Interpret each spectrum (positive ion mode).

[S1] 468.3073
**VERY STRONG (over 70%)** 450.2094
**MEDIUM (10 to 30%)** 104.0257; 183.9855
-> Ion formula probably C22H47NO7P+. A better scan would help confirm this. Much of the strong signal is not assigned to this ion. Eluted at 381 s.

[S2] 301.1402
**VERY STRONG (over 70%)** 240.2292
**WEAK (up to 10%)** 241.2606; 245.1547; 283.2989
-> Ion formula C16H22NaO4+; adduct and structure open. This ion alone may not settle the call. Eluted at 385 s.

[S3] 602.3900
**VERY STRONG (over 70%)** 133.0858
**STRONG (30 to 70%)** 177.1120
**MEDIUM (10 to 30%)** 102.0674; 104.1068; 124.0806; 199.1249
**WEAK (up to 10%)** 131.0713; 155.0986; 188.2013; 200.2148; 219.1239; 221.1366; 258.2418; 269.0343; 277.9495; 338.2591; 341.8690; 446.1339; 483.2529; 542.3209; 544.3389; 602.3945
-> By mass alone: 133.0858 C6H13O3+, 104.1068 C5H14NO+. No formula scored well. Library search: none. Eluted at 406 s.

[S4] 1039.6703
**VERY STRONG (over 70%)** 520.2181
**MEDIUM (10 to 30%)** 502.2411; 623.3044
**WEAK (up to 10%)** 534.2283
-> Ion formula probably C52H101N2O14P2+. A better scan would help confirm this. Much of the strong signal is not assigned to this ion. Eluted at 410 s.

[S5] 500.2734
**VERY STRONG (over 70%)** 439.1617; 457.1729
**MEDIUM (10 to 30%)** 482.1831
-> Ion formula C23H44NNaO7P+; adduct and structure open. A better scan would help confirm this. Much of the strong signal is not assigned to this ion. Eluted at 424 s.

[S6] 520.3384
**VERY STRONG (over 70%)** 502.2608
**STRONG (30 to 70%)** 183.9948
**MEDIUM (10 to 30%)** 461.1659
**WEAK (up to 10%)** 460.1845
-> Ion formula C26H51NO7P+; adduct and structure open. A better scan would help confirm this. Much of the strong signal is not assigned to this ion. Eluted at 433 s.

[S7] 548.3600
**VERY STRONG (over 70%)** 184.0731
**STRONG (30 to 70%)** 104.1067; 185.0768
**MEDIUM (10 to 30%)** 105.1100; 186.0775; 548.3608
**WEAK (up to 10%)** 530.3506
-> Tentatively the lipid LPC 20:3 (C28H52NO7P, [M+H]+). What was isolated is the M+2 isotope of that ion. Eluted at 436 s.

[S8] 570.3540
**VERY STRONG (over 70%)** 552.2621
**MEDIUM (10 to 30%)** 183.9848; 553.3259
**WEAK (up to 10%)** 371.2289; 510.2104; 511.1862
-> Ion formula C30H53NO7P+; adduct and structure open. A better scan would help confirm this. Much of the strong signal is not assigned to this ion. Eluted at 439 s.

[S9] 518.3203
**VERY STRONG (over 70%)** 146.9816 [C2H5NaO4P+]; 459.2474 [C21H41NaO7P+ (loss of C3H9N)]
**STRONG (30 to 70%)** 313.2732 [C19H37O3+]
**MEDIUM (10 to 30%)** 518.3216 [C24H50NNaO7P+ precursor]
**WEAK (up to 10%)** 104.1067 [C5H14NO+]
-> Tentatively the lipid LPC 16:0 (C24H50NO7P, [M+Na]+). Eluted at 441 s.

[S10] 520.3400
**VERY STRONG (over 70%)** 184.0732 [C5H15NO4P+]
**STRONG (30 to 70%)** 104.1068 [C5H14NO+]
**MEDIUM (10 to 30%)** 520.3391 [C26H51NO7P+ precursor]
**WEAK (up to 10%)** 146.9817; 461.2541; 502.3294 [C26H49NO6P+ (loss of H2O)]
-> Likely formula C26H50NO7P ([M+H]+, ion C26H51NO7P+). Likely class: Glycerophospholipids. Eluted at 441 s.

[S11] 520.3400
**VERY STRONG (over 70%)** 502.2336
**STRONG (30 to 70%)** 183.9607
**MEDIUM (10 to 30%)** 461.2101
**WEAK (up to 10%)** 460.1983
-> Ion formula C26H51NO7P+; adduct and structure open. A better scan would help confirm this. Much of the strong signal is not assigned to this ion. Eluted at 441 s.

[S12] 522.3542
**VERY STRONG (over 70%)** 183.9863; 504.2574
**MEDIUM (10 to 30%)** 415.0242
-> Ion formula probably C26H53NO7P+. A better scan would help confirm this. Much of the strong signal is not assigned to this ion. Eluted at 444 s.

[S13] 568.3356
**VERY STRONG (over 70%)** 509.2631 [C25H43NaO7P+ (loss of C3H9N)]
**STRONG (30 to 70%)** 104.1068 [C5H14NO+]
**MEDIUM (10 to 30%)** 146.9817 [C2H5NaO4P+]; 184.0731
**WEAK (up to 10%)** 363.2893 [C23H39O3+]; 385.2714; 568.3394 [C28H52NNaO7P+ precursor]
-> Likely formula C28H52NO7P ([M+Na]+, ion C28H52NNaO7P+). Likely class: Glycerophospholipids. Eluted at 446 s.

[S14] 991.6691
**VERY STRONG (over 70%)** 496.2307
**MEDIUM (10 to 30%)** 478.2636; 599.3274
**WEAK (up to 10%)** 510.2737 [C23H46NO7P2+]
-> Ion formula C48H101N2O14P2+; adduct and structure open. A better scan would help confirm this. Eluted at 451 s.

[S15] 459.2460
**VERY STRONG (over 70%)** 459.2479 [C21H41NaO7P+ precursor]
**STRONG (30 to 70%)** 146.9817 [C2H5NaO4P+]; 313.2734 [C19H37O3+]
**WEAK (up to 10%)** 176.9923; 415.2215 [C19H37NaO6P+ (loss of C2H4O)]
-> [M+Na]+ of C21H41O7P; a weak lead is C=COP(=O)(O)OCC(O)COC(=O)CCCCCCCCCCCCCCC or something close to it. Likely class: Glycerophospholipids. Eluted at 455 s.
Possible structures for C21H41O7P [M+Na]+ (probability): C=COP(=O)(O)OCC(O)COC(=O)CCCCCCCCCCCCCCC: 0.25 | CCCCCCCCCCCCCCCC(=O)OCC(O)COP1(=O)OCCO1 (in silico): 0.10 | other: 0.65

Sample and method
Instrument: LTQ Velos ETD
Study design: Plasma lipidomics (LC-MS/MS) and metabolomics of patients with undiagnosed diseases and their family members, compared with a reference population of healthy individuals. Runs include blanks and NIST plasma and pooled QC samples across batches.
Run type: pooled QC
Method: LC-MS/MS lipidomics, positive mode
Project: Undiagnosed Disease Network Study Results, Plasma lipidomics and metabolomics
